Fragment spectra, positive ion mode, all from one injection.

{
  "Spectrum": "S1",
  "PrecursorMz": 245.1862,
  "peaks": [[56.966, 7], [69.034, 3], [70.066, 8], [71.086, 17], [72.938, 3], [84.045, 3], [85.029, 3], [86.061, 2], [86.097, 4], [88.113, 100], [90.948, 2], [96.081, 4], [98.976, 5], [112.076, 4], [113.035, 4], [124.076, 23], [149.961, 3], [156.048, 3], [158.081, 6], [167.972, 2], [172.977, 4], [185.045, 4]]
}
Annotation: Likely formula C12H24N2O3 ([M+H]+, ion C12H25N2O3+). Estimated probability 0.74. Collision energy 27.5.
Annotated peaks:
m/z 70.066 C4H8N+ (C8H17NO3 lost)
m/z 71.086 C5H11+ (C7H14N2O3 lost)
m/z 88.113 C5H14N+ (C7H11NO3 lost)
m/z 96.081 C6H10N+ (C6H15NO3 lost)
m/z 112.076 C6H10NO+ (C6H15NO2 lost)
m/z 113.035 C4H5N2O2+ (C8H20O lost)
m/z 124.076 C7H10NO+ (C5H15NO2 lost)
m/z 158.081 C7H12NO3+ (C5H13N lost)

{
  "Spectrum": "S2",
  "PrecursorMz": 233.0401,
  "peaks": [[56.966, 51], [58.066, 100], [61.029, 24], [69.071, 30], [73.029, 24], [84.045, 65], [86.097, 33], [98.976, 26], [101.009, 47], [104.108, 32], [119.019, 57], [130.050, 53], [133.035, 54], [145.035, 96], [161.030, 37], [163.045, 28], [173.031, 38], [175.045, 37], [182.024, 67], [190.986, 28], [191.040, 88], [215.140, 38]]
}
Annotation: By mass alone: 130.050 C5H8NO3+. Collision energy 27.5.

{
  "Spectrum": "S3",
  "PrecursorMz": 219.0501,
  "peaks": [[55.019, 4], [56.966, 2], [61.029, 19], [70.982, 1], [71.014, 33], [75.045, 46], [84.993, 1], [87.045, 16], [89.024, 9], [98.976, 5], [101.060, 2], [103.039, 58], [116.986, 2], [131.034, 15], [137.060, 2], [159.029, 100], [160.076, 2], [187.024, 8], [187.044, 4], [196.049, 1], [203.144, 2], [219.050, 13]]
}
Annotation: Likely formula C8H10O7 ([M+H]+, ion C8H11O7+). Estimated probability 0.75. Collision energy 27.5.
Annotated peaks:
m/z 61.029 C2H5O2+ (C6H6O5 lost)
m/z 71.014 C3H3O2+ (C5H8O5 lost)
m/z 75.045 C3H7O2+ (C5H4O5 lost)
m/z 87.045 C4H7O2+ (C4H4O5 lost)
m/z 89.024 C3H5O3+ (C5H6O4 lost)
m/z 103.039 C4H7O3+ (C4H4O4 lost)
m/z 131.034 C5H7O4+ (C3H4O3 lost)
m/z 159.029 C6H7O5+ (C2H4O2 lost)
m/z 187.024 C7H7O6+ (CH4O lost)
m/z 219.050 C8H11O7+ (precursor)

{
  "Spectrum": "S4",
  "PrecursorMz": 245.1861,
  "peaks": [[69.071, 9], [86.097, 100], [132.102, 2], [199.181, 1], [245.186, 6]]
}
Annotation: [M+H]+ of C12H24N2O3; a weak lead is H-Leu-Ile-OH, CCC(C)C(NC(=O)C(N)CC(C)C)C(=O)O or something close to it. Estimated probability 0.52. Collision energy 27.5.
Annotated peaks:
m/z 69.071 C5H9+ (C7H16N2O3 lost)
m/z 86.097 C5H12N+ (C7H13NO3 lost)
m/z 245.186 C12H25N2O3+ (precursor)
Possible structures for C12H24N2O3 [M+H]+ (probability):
Isoleucylisoleucine, CCC(C)C(N)C(=O)NC(C(=O)O)C(C)CC 6%
Leucylleucine, CC(C)CC(N)C(=O)NC(CC(C)C)C(=O)O 5%
H-Leu-Ile-OH, CCC(C)C(NC(=O)C(N)CC(C)C)C(=O)O 5%
H-Ile-Leu-OH, CCC(C)C(N)C(=O)NC(CC(C)C)C(=O)O 4%
something else 80%

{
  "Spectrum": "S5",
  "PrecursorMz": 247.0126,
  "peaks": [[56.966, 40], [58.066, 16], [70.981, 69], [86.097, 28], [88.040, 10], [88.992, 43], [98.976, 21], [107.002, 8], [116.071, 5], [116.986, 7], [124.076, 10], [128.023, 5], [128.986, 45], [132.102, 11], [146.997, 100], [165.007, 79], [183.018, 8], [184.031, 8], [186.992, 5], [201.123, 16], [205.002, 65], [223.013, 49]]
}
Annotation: Reads as calcium adduct ion (CaC7H11O7+). Estimated probability 0.78. Collision energy 27.5.

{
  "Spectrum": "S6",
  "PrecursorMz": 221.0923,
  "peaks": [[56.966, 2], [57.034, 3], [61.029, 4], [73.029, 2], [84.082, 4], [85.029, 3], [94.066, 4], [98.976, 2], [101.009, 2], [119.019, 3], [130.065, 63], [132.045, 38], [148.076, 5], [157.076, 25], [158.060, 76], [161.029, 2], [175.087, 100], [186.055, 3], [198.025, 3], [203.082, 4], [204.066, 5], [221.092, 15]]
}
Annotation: [M+H]+ of C11H12N2O3; best candidate, uncertain: Oxindolylalanine, NC(CC1C(=O)Nc2ccccc21)C(=O)O. Estimated probability 0.63. Collision energy 27.5.
Annotated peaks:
m/z 84.082 C5H10N+ (C6H3NO3 lost)
m/z 94.066 C6H8N+ (C5H5NO3 lost)
m/z 130.065 C9H8N+ (C2H5NO3 lost)
m/z 132.045 C8H6NO+ (C3H7NO2 lost)
m/z 148.076 C9H10NO+ (C2H3NO2 lost)
m/z 157.076 C10H9N2+ (CH2O2 + H2O lost)
m/z 158.060 C10H8NO+ (CH5NO2 lost)
m/z 175.087 C10H11N2O+ (CH2O2 lost)
m/z 204.066 C11H10NO3+ (NH3 lost)
m/z 221.092 C11H13N2O3+ (precursor)
Possible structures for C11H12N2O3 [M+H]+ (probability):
Oxindolylalanine, NC(CC1C(=O)Nc2ccccc21)C(=O)O 63%
O=C(O)C1CC2c3ccccc3NOC2N1 4%
2-(3-amino-2-oxo-3,4-dihydro-1H-quinolin-4-yl)acetic acid, NC1C(=O)Nc2ccccc2C1CC(=O)O 4%
O=C(O)C1CC2(O)c3ccccc3NC2N1 3%
something else 26%

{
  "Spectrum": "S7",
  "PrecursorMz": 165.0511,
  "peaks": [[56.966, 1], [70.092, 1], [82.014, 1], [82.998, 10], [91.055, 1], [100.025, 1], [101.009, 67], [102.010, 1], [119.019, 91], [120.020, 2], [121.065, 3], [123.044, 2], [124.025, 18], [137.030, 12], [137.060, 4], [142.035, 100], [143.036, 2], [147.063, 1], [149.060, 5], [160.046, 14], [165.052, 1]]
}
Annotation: Reads as magnesium adduct ion (MgC6H9N2O2+). Estimated probability 0.94. Collision energy 27.5.

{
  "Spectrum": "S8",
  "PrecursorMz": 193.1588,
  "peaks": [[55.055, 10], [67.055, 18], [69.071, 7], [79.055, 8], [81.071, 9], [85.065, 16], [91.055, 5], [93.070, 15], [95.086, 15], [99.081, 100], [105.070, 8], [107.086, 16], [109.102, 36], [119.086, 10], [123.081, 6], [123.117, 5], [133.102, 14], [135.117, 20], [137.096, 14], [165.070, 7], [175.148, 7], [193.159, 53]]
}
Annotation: Likely formula C13H20O ([M+H]+, ion C13H21O+). Estimated probability 0.76. Collision energy 27.5.
Annotated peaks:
m/z 55.055 C4H7+ (C9H14O lost)
m/z 67.055 C5H7+ (C8H14O lost)
m/z 69.071 C5H9+ (C8H12O lost)
m/z 79.055 C6H7+ (C7H14O lost)
m/z 81.071 C6H9+ (C7H12O lost)
m/z 85.065 C5H9O+ (C8H12 lost)
m/z 91.055 C7H7+ (C6H14O lost)
m/z 93.070 C7H9+ (C6H12O lost)
m/z 95.086 C7H11+ (C6H10O lost)
m/z 99.081 C6H11O+ (C7H10 lost)
m/z 105.070 C8H9+ (C5H12O lost)
m/z 107.086 C8H11+ (C5H10O lost)
m/z 109.102 C8H13+ (C5H8O lost)
m/z 119.086 C9H11+ (C4H10O lost)
m/z 123.081 C8H11O+ (C5H10 lost)
m/z 123.117 C9H15+ (C4H6O lost)
m/z 133.102 C10H13+ (C3H8O lost)
m/z 135.117 C10H15+ (C3H6O lost)
m/z 137.096 C9H13O+ (C4H8 lost)
m/z 175.148 C13H19+ (H2O lost)
m/z 193.159 C13H21O+ (precursor)
Possible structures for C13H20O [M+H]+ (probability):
Ionone, CC(=O)C=CC1C(C)=CCCC1(C)C 13%
pseudoionone, CC(=O)C=CC=C(C)CCC=C(C)C 13%
Edulan II, CC1CC=C2C(C)(C)CC=CC2(C)O1 3%
something else 71%

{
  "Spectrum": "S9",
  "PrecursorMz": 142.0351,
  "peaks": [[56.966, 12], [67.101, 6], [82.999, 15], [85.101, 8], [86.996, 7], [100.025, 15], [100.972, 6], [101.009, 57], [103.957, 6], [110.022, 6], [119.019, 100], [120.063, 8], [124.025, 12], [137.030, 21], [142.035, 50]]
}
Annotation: Reads as magnesium adduct ion (MgC4H8NO3+). Estimated probability 0.95. Collision energy 27.5.

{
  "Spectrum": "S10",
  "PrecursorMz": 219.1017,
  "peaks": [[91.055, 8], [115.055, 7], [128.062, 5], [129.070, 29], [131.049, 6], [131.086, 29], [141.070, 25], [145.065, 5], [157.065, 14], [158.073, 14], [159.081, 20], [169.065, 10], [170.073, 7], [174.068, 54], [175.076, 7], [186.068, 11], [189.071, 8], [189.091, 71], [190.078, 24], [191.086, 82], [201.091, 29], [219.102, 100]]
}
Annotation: Ion formula C13H15O3+; adduct and structure open. Estimated probability 1.00. Collision energy 27.5.
Annotated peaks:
m/z 91.055 C7H7+ (C6H8O3 lost)
m/z 115.055 C9H7+ (C4H8O3 lost)
m/z 129.070 C10H9+ (C3H6O3 lost)
m/z 131.049 C9H7O+ (C4H8O2 lost)
m/z 131.086 C10H11+ (C3H4O3 lost)
m/z 141.070 C11H9+ (C2H6O3 lost)
m/z 145.065 C10H9O+ (C3H6O2 lost)
m/z 157.065 C11H9O+ (C2H6O2 lost)
m/z 158.073 C11H10O+•
m/z 159.081 C11H11O+ (C2H4O2 lost)
m/z 169.065 C12H9O+ (CH6O2 lost)
m/z 174.068 C11H10O2+•
m/z 175.076 C11H11O2+ (C2H4O lost)
m/z 186.068 C12H10O2+•
m/z 189.091 C12H13O2+ (CH2O lost)
m/z 201.091 C13H13O2+ (H2O lost)
m/z 219.102 C13H15O3+ (precursor)

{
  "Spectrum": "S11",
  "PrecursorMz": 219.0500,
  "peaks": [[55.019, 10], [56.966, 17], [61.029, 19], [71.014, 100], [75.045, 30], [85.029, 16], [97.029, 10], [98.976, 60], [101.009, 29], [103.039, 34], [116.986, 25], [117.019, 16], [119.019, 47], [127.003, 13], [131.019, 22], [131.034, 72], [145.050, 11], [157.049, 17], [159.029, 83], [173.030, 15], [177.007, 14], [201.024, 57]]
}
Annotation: Likely formula C8H10O7 ([M+H]+, ion C8H11O7+). Estimated probability 0.86. Collision energy 27.5.
Annotated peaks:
m/z 55.019 C3H3O+ (C5H8O6 lost)
m/z 61.029 C2H5O2+ (C6H6O5 lost)
m/z 71.014 C3H3O2+ (C5H8O5 lost)
m/z 75.045 C3H7O2+ (C5H4O5 lost)
m/z 85.029 C4H5O2+ (C4H6O5 lost)
m/z 97.029 C5H5O2+ (C3H6O5 lost)
m/z 103.039 C4H7O3+ (C4H4O4 lost)
m/z 117.019 C4H5O4+ (C4H6O3 lost)
m/z 127.003 C5H3O4+ (C3H8O3 lost)
m/z 131.034 C5H7O4+ (C3H4O3 lost)
m/z 145.050 C6H9O4+ (C2H2O3 lost)
m/z 157.049 C7H9O4+ (CH2O3 lost)
m/z 159.029 C6H7O5+ (C2H4O2 lost)

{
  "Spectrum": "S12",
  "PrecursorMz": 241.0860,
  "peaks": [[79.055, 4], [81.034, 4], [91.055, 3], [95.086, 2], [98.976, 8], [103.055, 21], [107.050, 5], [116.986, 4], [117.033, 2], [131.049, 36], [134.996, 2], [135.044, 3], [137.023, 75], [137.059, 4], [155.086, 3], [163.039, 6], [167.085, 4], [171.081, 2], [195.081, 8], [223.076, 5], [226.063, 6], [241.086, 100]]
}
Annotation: [M+H]+ of C15H12O3; a weak lead is 7-Hydroxyflavanone, O=C1CC(c2ccccc2)Oc2cc(O)ccc21 or something close to it. Estimated probability 0.69. Collision energy 27.5.
Annotated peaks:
m/z 79.055 C6H7+ (C9H6O3 lost)
m/z 81.034 C5H5O+ (C10H8O2 lost)
m/z 91.055 C7H7+ (C8H6O3 lost)
m/z 103.055 C8H7+ (C7H6O3 lost)
m/z 107.050 C7H7O+ (C8H6O2 lost)
m/z 131.049 C9H7O+ (C6H6O2 lost)
m/z 137.023 C7H5O3+ (C8H8 lost)
m/z 137.059 C8H9O2+ (C7H4O lost)
m/z 163.039 C9H7O3+ (C6H6 lost)
m/z 167.085 C13H11+ (C2H2O3 lost)
m/z 195.081 C14H11O+ (CH2O2 lost)
m/z 223.076 C15H11O2+ (H2O lost)
m/z 241.086 C15H13O3+ (precursor)
Possible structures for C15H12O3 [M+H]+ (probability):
7-Hydroxyflavanone, O=C1CC(c2ccccc2)Oc2cc(O)ccc21 28%
6-Hydroxyflavanone, O=C1CC(c2ccccc2)Oc2ccc(O)cc21 12%
2',4'-Dihydroxychalcone, O=C(C=Cc1ccccc1)c1ccc(O)cc1O 8%
something else 52%

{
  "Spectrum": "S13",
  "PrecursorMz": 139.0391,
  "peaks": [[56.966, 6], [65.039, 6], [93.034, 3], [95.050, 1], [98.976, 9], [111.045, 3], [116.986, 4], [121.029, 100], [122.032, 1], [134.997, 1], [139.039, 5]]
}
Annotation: [M+H]+ of C7H6O3; best candidate, uncertain: Salicylic acid, O=C(O)c1ccccc1O. Estimated probability 0.55. Collision energy 27.5.
Annotated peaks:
m/z 65.039 C5H5+ (C2H2O3 lost)
m/z 121.029 C7H5O2+ (H2O lost)
m/z 139.039 C7H7O3+ (precursor)
Possible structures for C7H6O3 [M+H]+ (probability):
Salicylic acid, O=C(O)c1ccccc1O 55%
4-oxocyclohexa-1,5-diene-1-carboxylic acid, O=C1C=CC(C(=O)O)=CC1 4%
something else 41%

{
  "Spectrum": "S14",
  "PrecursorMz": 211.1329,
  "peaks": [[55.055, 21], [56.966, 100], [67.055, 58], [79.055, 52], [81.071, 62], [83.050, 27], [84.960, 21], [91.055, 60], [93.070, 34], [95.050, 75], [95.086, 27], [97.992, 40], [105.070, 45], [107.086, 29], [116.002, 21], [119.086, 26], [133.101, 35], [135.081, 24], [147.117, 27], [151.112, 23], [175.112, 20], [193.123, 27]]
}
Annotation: Ion formula C12H19O3+; adduct and structure open. Estimated probability 1.00. Collision energy 27.5.
Annotated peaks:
m/z 55.055 C4H7+ (C8H12O3 lost)
m/z 67.055 C5H7+ (C7H12O3 lost)
m/z 79.055 C6H7+ (C6H12O3 lost)
m/z 81.071 C6H9+ (C6H10O3 lost)
m/z 83.050 C5H7O+ (C7H12O2 lost)
m/z 91.055 C7H7+ (C5H12O3 lost)
m/z 93.070 C7H9+ (C5H10O3 lost)
m/z 95.050 C6H7O+ (C6H12O2 lost)
m/z 95.086 C7H11+ (C5H8O3 lost)
m/z 105.070 C8H9+ (C4H10O3 lost)
m/z 107.086 C8H11+ (C4H8O3 lost)
m/z 119.086 C9H11+ (C3H8O3 lost)
m/z 133.101 C10H13+ (C2H6O3 lost)
m/z 135.081 C9H11O+ (C3H8O2 lost)
m/z 147.117 C11H15+ (CH2O2 + H2O lost)
m/z 151.112 C10H15O+ (C2H4O2 lost)
m/z 175.112 C12H15O+ (2 H2O lost)
m/z 193.123 C12H17O2+ (H2O lost)

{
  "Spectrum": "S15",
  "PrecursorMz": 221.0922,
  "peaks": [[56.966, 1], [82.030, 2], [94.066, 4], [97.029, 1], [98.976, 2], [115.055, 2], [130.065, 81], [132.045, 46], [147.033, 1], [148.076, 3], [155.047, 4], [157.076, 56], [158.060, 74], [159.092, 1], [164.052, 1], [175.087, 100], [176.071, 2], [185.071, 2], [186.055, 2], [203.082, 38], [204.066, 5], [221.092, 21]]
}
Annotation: [M+H]+ of C11H12N2O3; best candidate, uncertain: Oxindolylalanine, NC(CC1C(=O)Nc2ccccc21)C(=O)O. Likely class: Indoles and derivatives. Estimated probability 0.63. Collision energy 27.5.
Annotated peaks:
m/z 130.065 C9H8N+ (C2H5NO3 lost)
m/z 132.045 C8H6NO+ (C3H7NO2 lost)
m/z 157.076 C10H9N2+ (CH2O2 + H2O lost)
m/z 158.060 C10H8NO+ (CH5NO2 lost)
m/z 175.087 C10H11N2O+ (CH2O2 lost)
m/z 203.082 C11H11N2O2+ (H2O lost)
m/z 204.066 C11H10NO3+ (NH3 lost)
m/z 221.092 C11H13N2O3+ (precursor)
Possible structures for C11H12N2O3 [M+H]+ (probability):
Oxindolylalanine, NC(CC1C(=O)Nc2ccccc21)C(=O)O 63%
O=C(O)C1CC2c3ccccc3NOC2N1 4%
2-(3-amino-2-oxo-3,4-dihydro-1H-quinolin-4-yl)acetic acid, NC1C(=O)Nc2ccccc2C1CC(=O)O 4%
O=C(O)C1CC2(O)c3ccccc3NC2N1 3%
something else 26%

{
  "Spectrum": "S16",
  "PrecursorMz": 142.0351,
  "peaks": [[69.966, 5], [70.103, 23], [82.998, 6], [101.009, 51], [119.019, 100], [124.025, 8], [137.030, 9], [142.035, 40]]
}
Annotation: Reads as magnesium adduct ion (MgC4H8NO3+). Estimated probability 0.95. Collision energy 27.5.

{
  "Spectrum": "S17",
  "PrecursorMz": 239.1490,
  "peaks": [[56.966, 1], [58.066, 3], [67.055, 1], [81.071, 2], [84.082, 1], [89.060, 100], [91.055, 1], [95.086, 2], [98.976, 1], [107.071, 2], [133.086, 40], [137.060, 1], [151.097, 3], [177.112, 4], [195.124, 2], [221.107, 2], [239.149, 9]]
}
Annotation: Likely pentaethylene glycol, OCCOCCOCCOCCOCCO (C10H22O6, [M+H]+). Estimated probability 0.89. Collision energy 27.5.
Annotated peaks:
m/z 89.060 C4H9O2+ (piece *CCOCCO)
m/z 133.086 C6H13O3+ (piece *CCOCCOCCO)
m/z 177.112 C8H17O4+ (piece *CCOCCOCCOCCO)
m/z 239.149 C10H23O6+ (precursor)
Possible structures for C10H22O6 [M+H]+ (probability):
pentaethylene glycol, OCCOCCOCCOCCOCCO 89%
something else 11%

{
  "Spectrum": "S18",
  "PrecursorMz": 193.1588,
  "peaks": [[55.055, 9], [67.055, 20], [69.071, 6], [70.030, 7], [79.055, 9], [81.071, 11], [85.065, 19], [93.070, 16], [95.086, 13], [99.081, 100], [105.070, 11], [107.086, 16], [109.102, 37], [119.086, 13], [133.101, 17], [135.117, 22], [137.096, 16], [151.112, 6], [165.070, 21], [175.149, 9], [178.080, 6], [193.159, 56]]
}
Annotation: Likely formula C13H20O ([M+H]+, ion C13H21O+). Estimated probability 0.75. Collision energy 27.5.
Annotated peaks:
m/z 55.055 C4H7+ (C9H14O lost)
m/z 67.055 C5H7+ (C8H14O lost)
m/z 69.071 C5H9+ (C8H12O lost)
m/z 79.055 C6H7+ (C7H14O lost)
m/z 81.071 C6H9+ (C7H12O lost)
m/z 85.065 C5H9O+ (C8H12 lost)
m/z 93.070 C7H9+ (C6H12O lost)
m/z 95.086 C7H11+ (C6H10O lost)
m/z 99.081 C6H11O+ (C7H10 lost)
m/z 105.070 C8H9+ (C5H12O lost)
m/z 107.086 C8H11+ (C5H10O lost)
m/z 109.102 C8H13+ (C5H8O lost)
m/z 119.086 C9H11+ (C4H10O lost)
m/z 133.101 C10H13+ (C3H8O lost)
m/z 135.117 C10H15+ (C3H6O lost)
m/z 137.096 C9H13O+ (C4H8 lost)
m/z 151.112 C10H15O+ (C3H6 lost)
m/z 175.149 C13H19+ (H2O lost)
m/z 193.159 C13H21O+ (precursor)
Possible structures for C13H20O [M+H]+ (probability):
Ionone, CC(=O)C=CC1C(C)=CCCC1(C)C 13%
pseudoionone, CC(=O)C=CC=C(C)CCC=C(C)C 13%
Edulan II, CC1CC=C2C(C)(C)CC=CC2(C)O1 3%
something else 71%

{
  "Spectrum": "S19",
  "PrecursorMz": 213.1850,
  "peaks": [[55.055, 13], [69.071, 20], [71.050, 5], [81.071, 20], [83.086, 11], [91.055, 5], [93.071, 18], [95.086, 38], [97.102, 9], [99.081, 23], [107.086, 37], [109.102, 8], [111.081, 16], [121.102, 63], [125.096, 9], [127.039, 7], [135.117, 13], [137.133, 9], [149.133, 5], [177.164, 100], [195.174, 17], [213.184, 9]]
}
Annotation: Likely formula C13H24O2 ([M+H]+, ion C13H25O2+). Estimated probability 0.88. Collision energy 27.5.
Annotated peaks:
m/z 55.055 C4H7+ (C9H18O2 lost)
m/z 69.071 C5H9+ (C8H16O2 lost)
m/z 71.050 C4H7O+ (C9H18O lost)
m/z 81.071 C6H9+ (C7H16O2 lost)
m/z 83.086 C6H11+ (C7H14O2 lost)
m/z 91.055 C7H7+ (C6H18O2 lost)
m/z 93.071 C7H9+ (C6H16O2 lost)
m/z 95.086 C7H11+ (C6H14O2 lost)
m/z 97.102 C7H13+ (C6H12O2 lost)
m/z 99.081 C6H11O+ (C7H14O lost)
m/z 107.086 C8H11+ (C5H14O2 lost)
m/z 109.102 C8H13+ (C5H12O2 lost)
m/z 111.081 C7H11O+ (C6H14O lost)
m/z 125.096 C8H13O+ (C5H12O lost)
m/z 135.117 C10H15+ (C3H10O2 lost)
m/z 137.133 C10H17+ (C3H8O2 lost)
m/z 149.133 C11H17+ (C2H8O2 lost)
m/z 177.164 C13H21+ (2 H2O lost)
m/z 195.174 C13H23O+ (H2O lost)
m/z 213.184 C13H25O2+ (precursor)

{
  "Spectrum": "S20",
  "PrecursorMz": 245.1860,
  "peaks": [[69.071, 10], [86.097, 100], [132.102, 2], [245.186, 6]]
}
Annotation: [M+H]+ of C12H24N2O3; a weak lead is H-Leu-Ile-OH, CCC(C)C(NC(=O)C(N)CC(C)C)C(=O)O or something close to it. Estimated probability 0.52. Collision energy 27.5.
Annotated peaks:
m/z 69.071 C5H9+ (C7H16N2O3 lost)
m/z 86.097 C5H12N+ (C7H13NO3 lost)
m/z 245.186 C12H25N2O3+ (precursor)
Possible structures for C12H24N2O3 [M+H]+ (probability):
Isoleucylisoleucine, CCC(C)C(N)C(=O)NC(C(=O)O)C(C)CC 6%
Leucylleucine, CC(C)CC(N)C(=O)NC(CC(C)C)C(=O)O 5%
H-Leu-Ile-OH, CCC(C)C(NC(=O)C(N)CC(C)C)C(=O)O 5%
H-Ile-Leu-OH, CCC(C)C(N)C(=O)NC(CC(C)C)C(=O)O 4%
something else 80%

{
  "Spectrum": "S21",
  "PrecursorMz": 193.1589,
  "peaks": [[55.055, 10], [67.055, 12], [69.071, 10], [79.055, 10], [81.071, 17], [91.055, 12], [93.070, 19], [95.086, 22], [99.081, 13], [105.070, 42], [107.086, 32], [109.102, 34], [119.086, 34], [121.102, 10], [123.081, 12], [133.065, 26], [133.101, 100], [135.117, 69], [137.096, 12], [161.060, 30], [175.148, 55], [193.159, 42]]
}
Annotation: Likely formula C13H20O ([M+H]+, ion C13H21O+). Estimated probability 0.77. Collision energy 27.5.
Annotated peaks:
m/z 55.055 C4H7+ (C9H14O lost)
m/z 67.055 C5H7+ (C8H14O lost)
m/z 69.071 C5H9+ (C8H12O lost)
m/z 79.055 C6H7+ (C7H14O lost)
m/z 81.071 C6H9+ (C7H12O lost)
m/z 91.055 C7H7+ (C6H14O lost)
m/z 93.070 C7H9+ (C6H12O lost)
m/z 95.086 C7H11+ (C6H10O lost)
m/z 99.081 C6H11O+ (C7H10 lost)
m/z 105.070 C8H9+ (C5H12O lost)
m/z 107.086 C8H11+ (C5H10O lost)
m/z 109.102 C8H13+ (C5H8O lost)
m/z 119.086 C9H11+ (C4H10O lost)
m/z 121.102 C9H13+ (C4H8O lost)
m/z 123.081 C8H11O+ (C5H10 lost)
m/z 133.101 C10H13+ (C3H8O lost)
m/z 135.117 C10H15+ (C3H6O lost)
m/z 137.096 C9H13O+ (C4H8 lost)
m/z 175.148 C13H19+ (H2O lost)
m/z 193.159 C13H21O+ (precursor)
Possible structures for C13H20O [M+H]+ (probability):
Ionone, CC(=O)C=CC1C(C)=CCCC1(C)C 9%
1-(3-methyl-6-prop-1-en-2-ylcyclohex-2-en-1-yl)propan-2-one, C=C(C)C1CCC(C)=CC1CC(C)=O 5%
pseudoionone, CC(=O)C=CC=C(C)CCC=C(C)C 4%
something else 82%

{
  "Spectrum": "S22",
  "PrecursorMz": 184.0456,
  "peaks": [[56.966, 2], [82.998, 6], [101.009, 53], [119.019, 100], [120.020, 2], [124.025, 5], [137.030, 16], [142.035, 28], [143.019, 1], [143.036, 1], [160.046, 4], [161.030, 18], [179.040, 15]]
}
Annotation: Reads as magnesium adduct ion (MgC6H10NO4+). Estimated probability 0.63. Collision energy 27.5.

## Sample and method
Source given for the study: Erythrina variegata
Mass spectrometer: Q Exactive
Title: Reference metabolome of Erythrina variegata, several tissues, redundant spectra removed
